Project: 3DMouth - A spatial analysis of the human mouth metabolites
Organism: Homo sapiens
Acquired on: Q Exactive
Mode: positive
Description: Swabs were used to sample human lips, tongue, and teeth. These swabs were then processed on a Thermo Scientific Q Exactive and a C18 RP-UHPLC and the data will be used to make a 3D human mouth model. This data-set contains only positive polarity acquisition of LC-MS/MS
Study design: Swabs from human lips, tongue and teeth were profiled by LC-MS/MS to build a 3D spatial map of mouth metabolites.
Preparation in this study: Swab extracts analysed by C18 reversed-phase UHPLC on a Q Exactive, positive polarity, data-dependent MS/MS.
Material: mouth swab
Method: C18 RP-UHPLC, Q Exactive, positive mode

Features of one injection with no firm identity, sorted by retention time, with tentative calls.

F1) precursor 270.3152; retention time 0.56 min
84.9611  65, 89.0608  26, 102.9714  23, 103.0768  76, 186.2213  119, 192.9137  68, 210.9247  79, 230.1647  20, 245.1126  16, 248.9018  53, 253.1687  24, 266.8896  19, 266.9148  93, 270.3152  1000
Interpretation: Ion formula C18H40N+; adduct and structure open. This scan alone may not settle the call.

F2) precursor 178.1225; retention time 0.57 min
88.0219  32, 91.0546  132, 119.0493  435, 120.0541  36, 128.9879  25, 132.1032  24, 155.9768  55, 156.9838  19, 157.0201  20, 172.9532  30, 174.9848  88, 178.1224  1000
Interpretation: Ion formula C11H16NO+; adduct and structure open. This scan alone may not settle the call.
Assigned peaks: 178.1224: C11H16NO+ precursor; 119.0493: C8H7O+; 91.0546: C7H7+

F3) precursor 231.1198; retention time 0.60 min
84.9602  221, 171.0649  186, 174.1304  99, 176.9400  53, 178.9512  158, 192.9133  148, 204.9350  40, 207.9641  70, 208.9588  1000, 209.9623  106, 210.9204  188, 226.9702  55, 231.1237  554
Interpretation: Ion formula C9H20NaO5+; adduct and structure open. Another ion of the same compound would help confirm this. Some main peaks are unassigned, so the spectrum may be mixed.

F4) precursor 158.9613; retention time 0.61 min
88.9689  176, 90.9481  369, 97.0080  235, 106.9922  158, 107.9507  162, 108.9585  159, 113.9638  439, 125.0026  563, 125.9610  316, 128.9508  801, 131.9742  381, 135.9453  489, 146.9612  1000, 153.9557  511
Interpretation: Likely inorganic or metal-containing ion.

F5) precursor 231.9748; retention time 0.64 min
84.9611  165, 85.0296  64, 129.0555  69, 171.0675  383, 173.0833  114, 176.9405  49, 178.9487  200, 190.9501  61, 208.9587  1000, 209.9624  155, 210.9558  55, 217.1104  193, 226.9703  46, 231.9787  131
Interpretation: Likely inorganic or metal-containing ion.

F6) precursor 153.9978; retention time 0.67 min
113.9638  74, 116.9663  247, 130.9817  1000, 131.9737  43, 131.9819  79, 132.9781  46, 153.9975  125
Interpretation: Likely inorganic or metal-containing ion.

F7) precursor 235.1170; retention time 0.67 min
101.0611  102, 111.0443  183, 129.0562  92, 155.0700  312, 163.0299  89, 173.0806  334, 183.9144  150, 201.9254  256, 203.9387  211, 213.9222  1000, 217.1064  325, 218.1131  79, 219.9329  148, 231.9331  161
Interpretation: Ion C10H19O6+, likely [M+H]+ of C10H18O6; structure open. Some main peaks are unassigned, so the spectrum may be mixed.

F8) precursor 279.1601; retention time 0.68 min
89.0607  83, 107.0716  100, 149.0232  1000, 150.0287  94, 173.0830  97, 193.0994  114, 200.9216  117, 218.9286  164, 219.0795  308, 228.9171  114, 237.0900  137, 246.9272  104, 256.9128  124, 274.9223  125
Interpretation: Ion C16H23O4+, likely [M+H]+ of C16H22O4; structure open.

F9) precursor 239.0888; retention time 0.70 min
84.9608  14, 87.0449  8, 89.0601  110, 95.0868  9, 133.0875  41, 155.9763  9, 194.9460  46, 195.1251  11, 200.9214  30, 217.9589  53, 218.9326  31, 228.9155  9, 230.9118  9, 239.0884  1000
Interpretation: Ion formula C10H16NaO5+; adduct and structure open. Another ion of the same compound would help confirm this.

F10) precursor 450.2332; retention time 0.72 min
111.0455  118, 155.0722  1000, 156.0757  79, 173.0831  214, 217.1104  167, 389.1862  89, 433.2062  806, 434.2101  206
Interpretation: [M+NH4]+ of C20H32O10, probably 1,4,7,14,17,20-hexaoxacyclohexacosane-8,13,21,26-tetrone, O=C1CCCCC(=O)OCCOCCOC(=O)CCCCC(=O)OCCOCCO1. Class: Carboxylic acids and derivatives.
Possible structures for C20H32O10 [M+NH4]+ (probability): 1,4,7,14,17,20-hexaoxacyclohexacosane-8,13,21,26-tetrone, O=C1CCCCC(=O)OCCOCCOC(=O)CCCCC(=O)OCCOCCO1: 0.74; none of these: 0.26
Assigned peaks: 433.2062: C20H33O10+; 389.1862: C18H29O9+; 173.0831: C8H13O4+; 155.0722: C8H11O3+; 111.0455: C6H7O2+

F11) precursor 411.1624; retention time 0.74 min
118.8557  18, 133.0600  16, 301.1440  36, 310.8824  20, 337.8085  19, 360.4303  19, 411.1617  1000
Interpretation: Ion formula probably C18H28NaO9+. Another ion of the same compound would help confirm this.

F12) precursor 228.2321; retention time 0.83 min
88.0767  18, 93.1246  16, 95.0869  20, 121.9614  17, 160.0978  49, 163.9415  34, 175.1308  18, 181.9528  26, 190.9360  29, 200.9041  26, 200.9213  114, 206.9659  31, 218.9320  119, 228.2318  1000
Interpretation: Ion formula C14H30NO+; adduct and structure open. This scan alone may not settle the call.

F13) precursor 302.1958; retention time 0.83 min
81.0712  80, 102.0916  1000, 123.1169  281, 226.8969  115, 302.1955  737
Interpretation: [M+H]+ of C15H27NO5; best candidate, uncertain: CC1(C)CC(OC(=O)CCC(=O)O)CC(C)(C)N1CCO.
Possible structures for C15H27NO5 [M+H]+ (probability): CC1(C)CC(OC(=O)CCC(=O)O)CC(C)(C)N1CCO: 0.65; CC1(C)CC(O)CC(C)(C)N1CCOC(=O)CCC(=O)O: 0.05; CCON1C(C)(C)CC(OC(=O)CCC(=O)O)CC1(C)C: 0.04; CC(O)N1C(C)(C)CC(OC(=O)CCC(=O)O)CC1(C)C: 0.03; none of these: 0.23
Assigned peaks: 302.1955: C15H28NO5+ precursor; 123.1169: C9H15+; 102.0916: C5H12NO+; 81.0712: C6H9+

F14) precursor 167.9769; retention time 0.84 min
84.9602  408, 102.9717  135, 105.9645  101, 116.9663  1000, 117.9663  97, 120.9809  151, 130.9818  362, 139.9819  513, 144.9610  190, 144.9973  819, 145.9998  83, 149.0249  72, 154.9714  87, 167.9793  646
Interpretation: Likely inorganic or metal-containing ion.

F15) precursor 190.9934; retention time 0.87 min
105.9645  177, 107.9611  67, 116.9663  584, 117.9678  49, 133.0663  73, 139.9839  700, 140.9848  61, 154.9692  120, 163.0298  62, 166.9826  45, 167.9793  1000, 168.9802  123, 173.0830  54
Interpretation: Likely inorganic or metal-containing ion.

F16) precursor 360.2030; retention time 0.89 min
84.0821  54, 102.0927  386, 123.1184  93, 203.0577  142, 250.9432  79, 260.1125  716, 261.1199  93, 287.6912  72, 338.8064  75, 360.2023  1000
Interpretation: Ion formula probably C17H30NO7+. This scan alone may not settle the call.
Assigned peaks: 360.2023: C17H30NO7+ precursor; 260.1125: C11H18NO6+; 203.0577: C8H11O6+; 123.1184: C9H15+; 102.0927: C5H12NO+; 84.0821: C5H10N+

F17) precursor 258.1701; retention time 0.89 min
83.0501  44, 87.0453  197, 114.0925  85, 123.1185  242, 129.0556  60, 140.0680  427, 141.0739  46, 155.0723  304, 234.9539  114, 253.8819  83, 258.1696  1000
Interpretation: Ion formula probably C13H24NO4+. This scan alone may not settle the call.
Possible structures for C13H23NO4 [M+H]+ (probability): 4-oxo-4-(2,2,6,6-tetramethylpiperidin-4-yl)oxybutanoic acid, CC1(C)CC(OC(=O)CCC(=O)O)CC(C)(C)N1: 0.11; none of these: 0.89
Assigned peaks: 258.1696: C13H24NO4+ precursor; 155.0723: C8H11O3+; 129.0556: C6H9O3+; 123.1185: C9H15+; 114.0925: C6H12NO+; 87.0453: C4H7O2+; 83.0501: C5H7O+

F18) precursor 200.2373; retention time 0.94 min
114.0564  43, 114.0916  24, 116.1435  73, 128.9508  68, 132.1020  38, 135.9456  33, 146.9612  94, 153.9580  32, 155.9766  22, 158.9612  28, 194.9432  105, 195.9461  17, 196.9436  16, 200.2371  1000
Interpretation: Likely inorganic or metal-containing ion.

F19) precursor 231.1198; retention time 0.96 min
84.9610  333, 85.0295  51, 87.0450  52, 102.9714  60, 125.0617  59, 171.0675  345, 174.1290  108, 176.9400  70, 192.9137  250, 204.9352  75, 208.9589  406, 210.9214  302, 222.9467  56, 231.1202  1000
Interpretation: Ion formula probably C9H20NaO5+. This scan alone may not settle the call. Some main peaks are unassigned, so the spectrum may be mixed.

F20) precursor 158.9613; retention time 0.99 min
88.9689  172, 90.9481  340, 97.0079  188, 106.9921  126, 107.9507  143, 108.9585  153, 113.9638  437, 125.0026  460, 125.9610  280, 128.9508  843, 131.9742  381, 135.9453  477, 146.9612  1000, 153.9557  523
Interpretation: Likely inorganic or metal-containing ion.

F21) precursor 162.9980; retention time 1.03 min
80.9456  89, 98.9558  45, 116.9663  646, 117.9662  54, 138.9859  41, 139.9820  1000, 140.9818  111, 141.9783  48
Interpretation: Likely inorganic or metal-containing ion.

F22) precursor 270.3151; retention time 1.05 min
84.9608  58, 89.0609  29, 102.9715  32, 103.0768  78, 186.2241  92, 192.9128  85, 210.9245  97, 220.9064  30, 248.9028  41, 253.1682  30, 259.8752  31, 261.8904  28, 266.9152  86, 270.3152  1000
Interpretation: Ion formula probably C18H40N+.

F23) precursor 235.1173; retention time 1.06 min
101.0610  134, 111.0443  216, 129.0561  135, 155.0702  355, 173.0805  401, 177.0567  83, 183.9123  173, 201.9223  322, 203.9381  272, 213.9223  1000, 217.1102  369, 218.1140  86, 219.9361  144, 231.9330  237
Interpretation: Ion C10H19O6+, likely [M+H]+ of C10H18O6; structure open. Some main peaks are unassigned, so the spectrum may be mixed.

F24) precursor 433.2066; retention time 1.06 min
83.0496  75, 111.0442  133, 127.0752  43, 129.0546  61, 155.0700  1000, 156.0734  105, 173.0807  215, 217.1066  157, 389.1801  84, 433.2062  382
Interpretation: [M+H]+ of C20H32O10; best candidate, uncertain: 1,4,7,14,17,20-hexaoxacyclohexacosane-8,13,21,26-tetrone, O=C1CCCCC(=O)OCCOCCOC(=O)CCCCC(=O)OCCOCCO1. Class: Carboxylic acids and derivatives.
Possible structures for C20H32O10 [M+H]+ (probability): 1,4,7,14,17,20-hexaoxacyclohexacosane-8,13,21,26-tetrone, O=C1CCCCC(=O)OCCOCCOC(=O)CCCCC(=O)OCCOCCO1: 0.67; none of these: 0.33
Assigned peaks: 433.2062: C20H33O10+ precursor; 389.1801: C18H29O9+; 217.1066: C10H17O5+; 173.0807: C8H13O4+; 155.0700: C8H11O3+; 129.0546: C6H9O3+; 127.0752: C7H11O2+; 111.0442: C6H7O2+; 83.0496: C5H7O+

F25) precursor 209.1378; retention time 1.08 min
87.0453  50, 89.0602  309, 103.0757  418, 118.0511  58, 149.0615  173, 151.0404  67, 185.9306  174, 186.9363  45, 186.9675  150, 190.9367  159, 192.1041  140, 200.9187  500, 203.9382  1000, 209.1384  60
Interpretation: Ion formula C9H21O5+; adduct and structure open. Some main peaks are unassigned, so the spectrum may be mixed.

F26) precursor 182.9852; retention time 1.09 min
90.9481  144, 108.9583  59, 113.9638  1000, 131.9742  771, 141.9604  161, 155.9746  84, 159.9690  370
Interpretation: Likely inorganic or metal-containing ion.

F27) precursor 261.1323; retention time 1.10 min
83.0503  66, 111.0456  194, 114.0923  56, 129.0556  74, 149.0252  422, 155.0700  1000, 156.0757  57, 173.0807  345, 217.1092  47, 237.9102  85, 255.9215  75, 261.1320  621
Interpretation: Likely magnesium adduct ion: MgC12H19N3O2+.

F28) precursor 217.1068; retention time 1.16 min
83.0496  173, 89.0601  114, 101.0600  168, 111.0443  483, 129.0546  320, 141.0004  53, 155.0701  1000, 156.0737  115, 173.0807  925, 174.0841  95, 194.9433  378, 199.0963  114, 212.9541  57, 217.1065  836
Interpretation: Ion formula probably C10H17O5+.
Assigned peaks: 217.1065: C10H17O5+ precursor; 199.0963: C10H15O4+; 173.0807: C8H13O4+; 155.0701: C8H11O3+; 129.0546: C6H9O3+; 111.0443: C6H7O2+; 101.0600: C5H9O2+; 89.0601: C4H9O2+; 83.0496: C5H7O+

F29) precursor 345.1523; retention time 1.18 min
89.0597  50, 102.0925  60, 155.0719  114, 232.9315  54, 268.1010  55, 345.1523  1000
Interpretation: Ion formula probably C14H26NaO8+. Another ion of the same compound would help confirm this.
